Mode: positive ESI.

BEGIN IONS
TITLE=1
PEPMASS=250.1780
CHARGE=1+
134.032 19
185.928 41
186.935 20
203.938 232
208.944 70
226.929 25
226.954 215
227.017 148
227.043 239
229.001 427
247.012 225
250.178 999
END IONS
Ion formula C13H25NNaO2+; adduct and structure open. Another ion of the same compound would help confirm this. Much of the strong signal is not assigned to this ion. Eluted at 7.3 min.

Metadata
Mass spectrometer: Q Exactive HF
Preparation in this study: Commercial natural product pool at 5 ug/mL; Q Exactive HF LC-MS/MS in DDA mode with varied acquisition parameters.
Material: commercial natural products pool
Dose: 5 ug/mL
Method: DDA, AGC target 5E6
Dataset: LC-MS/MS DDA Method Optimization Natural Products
Keywords: Natural compounds, Parameters, DDA
